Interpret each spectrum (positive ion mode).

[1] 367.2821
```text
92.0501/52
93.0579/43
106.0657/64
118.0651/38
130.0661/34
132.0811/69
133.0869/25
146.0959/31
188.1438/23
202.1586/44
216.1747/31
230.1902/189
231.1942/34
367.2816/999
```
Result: By mass alone: 118.0651 C8H8N+, 106.0657 C7H8N+, 92.0501 C6H6N+. No formula scored well. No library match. It comes off at 12.7 min.

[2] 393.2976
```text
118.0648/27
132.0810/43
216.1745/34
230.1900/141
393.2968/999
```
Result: Tentative composition C27H38NO+. What was isolated is the M+1 isotope of that ion. It comes off at 13.6 min.

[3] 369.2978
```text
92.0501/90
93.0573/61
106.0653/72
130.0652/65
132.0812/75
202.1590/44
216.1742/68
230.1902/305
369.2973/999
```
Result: By mass alone: 106.0653 C7H8N+, 92.0501 C6H6N+. No formula scored well. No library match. It comes off at 13.7 min.

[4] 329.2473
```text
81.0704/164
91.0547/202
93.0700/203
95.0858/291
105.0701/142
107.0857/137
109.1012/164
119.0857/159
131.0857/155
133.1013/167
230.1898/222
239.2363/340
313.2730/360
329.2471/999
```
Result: Ion formula C22H33O2+; adduct and structure open. It comes off at 14.1 min.
Assigned peaks: m/z 329.2471 C22H33O2+ precursor; m/z 131.0857 C10H11+; m/z 119.0857 C9H11+; m/z 109.1012 C8H13+; m/z 107.0857 C8H11+; m/z 105.0701 C8H9+; m/z 95.0858 C7H11+; m/z 93.0700 C7H9+; m/z 91.0547 C7H7+; m/z 81.0704 C6H9+

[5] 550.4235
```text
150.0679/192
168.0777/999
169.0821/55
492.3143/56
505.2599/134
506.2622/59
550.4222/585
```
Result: Tentative composition C29H61NO6P+. It comes off at 14.3 min.
Assigned peaks: m/z 550.4222 C29H61NO6P+ precursor; m/z 168.0777 C5H15NO3P+
Possible structures (probability): CCCCCCCCCCCCCCCCCCOCC(COP(=O)(O)CCCN(C)C)OC(=O)CC as [M+H]+ 20%; CCCCCCCCCCCCCCCCCOCC(COP(=O)(O)CC[N+](C)(C)C)OC(=O)CCC as [M]+ 6%; CCCCCCCCCCCCC(CC)CCOCC(COP(=O)(O)CC[N+](C)(C)C)OC(=O)CCC as [M]+ 5%; CCCCCCCCCCCCCCC(C)COCC(COP(=O)(O)CC[N+](C)(C)C)OC(=O)CCC as [M]+ 5%; CCCCCCCCCCCCC(CC)CCOCC(COP(=O)([O-])CC[N+](C)(C)C)OC(=O)CCC as [M+H]+ 4%; none of these 60%

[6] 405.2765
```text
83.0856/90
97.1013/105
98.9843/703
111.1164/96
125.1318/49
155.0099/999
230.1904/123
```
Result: Tentative composition C21H42O5P+. It comes off at 14.7 min.
Assigned peaks: m/z 155.0099 C3H8O5P+; m/z 125.1318 C9H17+; m/z 111.1164 C8H15+; m/z 98.9843 H4O4P+; m/z 97.1013 C7H13+; m/z 83.0856 C6H11+
Possible structures for C21H41O5P [M+H]+ (probability): 1-o-(9z-octadecenyl)-glycero-2,3-cyclic-phosphate, CCCCCCCCC=CCCCCCCCCOCC1COP(=O)(O)O1 18%; none of these 82%

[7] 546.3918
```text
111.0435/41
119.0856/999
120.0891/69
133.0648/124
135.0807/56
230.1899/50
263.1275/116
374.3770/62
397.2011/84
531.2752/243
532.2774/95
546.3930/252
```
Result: By mass alone: 135.0807 C9H11O+, 119.0856 C9H11+. No formula scored well. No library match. It comes off at 14.7 min.

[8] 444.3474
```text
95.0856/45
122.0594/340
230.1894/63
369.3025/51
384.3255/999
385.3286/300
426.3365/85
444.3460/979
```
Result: Tentative composition C28H46NO3+. This scan alone may not settle the call. It comes off at 14.9 min.
Assigned peaks: m/z 444.3460 C28H46NO3+ precursor; m/z 426.3365 C28H44NO2+; m/z 384.3255 C26H42NO+; m/z 122.0594 C7H8NO+; m/z 95.0856 C7H11+

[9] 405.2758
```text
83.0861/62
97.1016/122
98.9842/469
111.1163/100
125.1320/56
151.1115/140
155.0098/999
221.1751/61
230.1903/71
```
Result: Tentative composition C21H42O5P+. It comes off at 15.2 min.
Assigned peaks: m/z 155.0098 C3H8O5P+; m/z 151.1115 C10H15O+; m/z 125.1320 C9H17+; m/z 111.1163 C8H15+; m/z 98.9842 H4O4P+; m/z 97.1016 C7H13+; m/z 83.0861 C6H11+
Possible structures for C21H41O5P [M+H]+ (probability): 1-o-(9z-octadecenyl)-glycero-2,3-cyclic-phosphate, CCCCCCCCC=CCCCCCCCCOCC1COP(=O)(O)O1 18%; none of these 82%

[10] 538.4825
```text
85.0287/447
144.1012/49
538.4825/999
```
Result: Ion formula C33H64NO4+; adduct and structure open. Class: Fatty Acyls. It comes off at 16.1 min.
Assigned peaks: m/z 538.4825 C33H64NO4+ precursor; m/z 144.1012 C7H14NO2+; m/z 85.0287 C4H5O2+

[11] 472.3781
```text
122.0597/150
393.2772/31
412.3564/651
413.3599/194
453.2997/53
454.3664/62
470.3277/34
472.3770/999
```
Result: Neutral losses: C2H4O2 to 412.3564. Formula candidates: C30H50NO3+ (score 0.93, explains 58%). Under C30H50NO3+: peaks explained: 454.3664 C30H48NO2+, 412.3564 C28H46NO+, 122.0597 C7H8NO+. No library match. It comes off at 16.4 min.

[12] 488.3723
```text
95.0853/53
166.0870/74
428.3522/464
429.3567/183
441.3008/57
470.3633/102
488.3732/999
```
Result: Likely formula C30H49NO4 ([M+H]+, ion C30H50NO4+). It comes off at 16.5 min.
Assigned peaks: m/z 488.3732 C30H50NO4+ precursor; m/z 470.3633 C30H48NO3+; m/z 428.3522 C28H46NO2+; m/z 166.0870 C9H12NO2+; m/z 95.0853 C7H11+

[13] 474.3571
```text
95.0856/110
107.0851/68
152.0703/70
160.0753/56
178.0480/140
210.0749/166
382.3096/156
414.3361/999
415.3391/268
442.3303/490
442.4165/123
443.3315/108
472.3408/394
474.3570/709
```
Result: Tentative composition C29H48NO4+. It comes off at 16.9 min.
Assigned peaks: m/z 474.3570 C29H48NO4+ precursor; m/z 442.3303 C28H44NO3+; m/z 414.3361 C27H44NO2+; m/z 382.3096 C26H40NO+; m/z 210.0749 C10H12NO4+; m/z 160.0753 C10H10NO+; m/z 152.0703 C8H10NO2+; m/z 107.0851 C8H11+; m/z 95.0856 C7H11+

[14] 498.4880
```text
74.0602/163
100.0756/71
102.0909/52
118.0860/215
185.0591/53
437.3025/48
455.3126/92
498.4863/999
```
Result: By mass alone: 118.0860 C5H12NO2+, 74.0602 C3H8NO+. No formula scored well. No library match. It comes off at 16.9 min.

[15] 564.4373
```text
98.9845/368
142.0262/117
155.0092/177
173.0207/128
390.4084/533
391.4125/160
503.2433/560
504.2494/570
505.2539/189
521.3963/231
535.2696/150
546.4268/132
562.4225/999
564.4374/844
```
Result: Tentative composition C30H63NO6P+. It comes off at 16.9 min.

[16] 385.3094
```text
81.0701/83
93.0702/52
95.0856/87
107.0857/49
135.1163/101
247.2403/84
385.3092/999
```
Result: Tentative composition C26H41O2+. It comes off at 17.1 min.
Assigned peaks: m/z 385.3092 C26H41O2+ precursor; m/z 135.1163 C10H15+; m/z 107.0857 C8H11+; m/z 95.0856 C7H11+; m/z 93.0702 C7H9+; m/z 81.0701 C6H9+

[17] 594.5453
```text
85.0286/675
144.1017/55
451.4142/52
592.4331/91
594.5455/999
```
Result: Tentative composition C37H72NO4+. It comes off at 17.4 min.
Assigned peaks: m/z 594.5455 C37H72NO4+ precursor; m/z 451.4142 C29H55O3+; m/z 144.1017 C7H14NO2+; m/z 85.0286 C4H5O2+

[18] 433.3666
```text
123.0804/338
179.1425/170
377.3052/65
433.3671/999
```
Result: Tentative composition C28H49O3+. It comes off at 17.8 min.
Assigned peaks: m/z 433.3671 C28H49O3+ precursor; m/z 377.3052 C24H41O3+; m/z 179.1425 C12H19O+; m/z 123.0804 C8H11O+

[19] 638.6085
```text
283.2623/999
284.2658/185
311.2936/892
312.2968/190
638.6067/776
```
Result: Tentative composition C40H80NO4+. It comes off at 18.1 min.
Assigned peaks: m/z 638.6067 C40H80NO4+ precursor; m/z 311.2936 C20H39O2+; m/z 283.2623 C18H35O2+

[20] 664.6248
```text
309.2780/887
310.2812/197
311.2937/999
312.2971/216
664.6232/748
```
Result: Formula candidates: C42H82NO4+ (score 0.67, explains 68%). Under C42H82NO4+: main product ions: 311.2937 C20H39O2+, 309.2780 C20H37O2+. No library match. It comes off at 18.1 min.

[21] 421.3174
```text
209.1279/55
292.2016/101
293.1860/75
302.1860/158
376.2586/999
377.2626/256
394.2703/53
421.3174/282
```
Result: Neutral losses: C2H7N to 376.2586. Formula candidates: C23H41N4O3+ (score 0.30, explains 75%). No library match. It comes off at 21.5 min.

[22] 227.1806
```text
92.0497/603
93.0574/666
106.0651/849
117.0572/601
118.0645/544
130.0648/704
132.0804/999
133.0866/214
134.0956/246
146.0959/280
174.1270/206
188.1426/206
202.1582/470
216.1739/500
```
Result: No formula scored well. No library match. It comes off at 24.0 min.

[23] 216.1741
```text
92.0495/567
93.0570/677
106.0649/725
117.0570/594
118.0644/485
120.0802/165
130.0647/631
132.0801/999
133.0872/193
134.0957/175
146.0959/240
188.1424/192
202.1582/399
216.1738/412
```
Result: Likely formula C15H21N ([M+H]+, ion C15H22N+). It comes off at 24.0 min.
Assigned peaks: m/z 118.0644 C8H8N+; m/z 117.0570 C8H7N+•; m/z 106.0649 C7H8N+; m/z 93.0570 C6H7N+•; m/z 92.0495 C6H6N+

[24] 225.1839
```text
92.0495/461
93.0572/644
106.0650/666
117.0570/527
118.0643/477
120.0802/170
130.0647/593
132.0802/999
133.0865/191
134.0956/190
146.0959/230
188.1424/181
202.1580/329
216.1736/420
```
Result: No formula scored well. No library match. It comes off at 24.0 min.

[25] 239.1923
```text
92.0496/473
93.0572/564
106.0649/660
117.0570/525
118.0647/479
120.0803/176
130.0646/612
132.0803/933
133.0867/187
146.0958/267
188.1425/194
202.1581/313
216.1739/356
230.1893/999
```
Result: No formula scored well. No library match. It comes off at 24.1 min.

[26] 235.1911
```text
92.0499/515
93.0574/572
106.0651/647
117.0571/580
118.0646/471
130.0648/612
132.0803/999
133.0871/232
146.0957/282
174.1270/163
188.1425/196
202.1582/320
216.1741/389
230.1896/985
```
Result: By mass alone: 118.0646 C8H8N+, 106.0651 C7H8N+, 92.0499 C6H6N+. No formula scored well. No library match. It comes off at 24.1 min.

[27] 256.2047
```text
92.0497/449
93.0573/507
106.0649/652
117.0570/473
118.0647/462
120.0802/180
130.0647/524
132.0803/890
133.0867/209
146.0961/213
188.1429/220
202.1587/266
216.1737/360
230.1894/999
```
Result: Formula candidates: C18H26N+ (score 0.56, explains 86%). Under C18H26N+: assigned ions: 118.0647 C8H8N+, 106.0649 C7H8N+, 92.0497 C6H6N+. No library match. It comes off at 24.1 min.

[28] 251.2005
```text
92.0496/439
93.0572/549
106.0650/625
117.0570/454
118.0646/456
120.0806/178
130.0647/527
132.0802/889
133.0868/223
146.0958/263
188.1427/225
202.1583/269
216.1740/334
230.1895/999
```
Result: No formula scored well. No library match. It comes off at 24.1 min.

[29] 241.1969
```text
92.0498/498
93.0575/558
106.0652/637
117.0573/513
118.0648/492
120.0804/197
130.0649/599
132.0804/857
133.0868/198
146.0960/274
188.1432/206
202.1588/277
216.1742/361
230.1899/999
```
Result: No formula scored well. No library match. It comes off at 24.1 min.

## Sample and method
Organism: Lamellodysidea (sponge)
Preparation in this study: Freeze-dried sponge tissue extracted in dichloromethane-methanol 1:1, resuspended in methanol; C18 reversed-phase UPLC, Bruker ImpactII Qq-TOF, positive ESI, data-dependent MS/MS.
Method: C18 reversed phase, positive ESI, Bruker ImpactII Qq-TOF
Material: frozen sponge tissue
Setting: Solomon Islands
Extract: dichloromethane-methanol (1:1)
Title: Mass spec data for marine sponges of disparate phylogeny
Keywords: Marine sponge, Natural products
Repository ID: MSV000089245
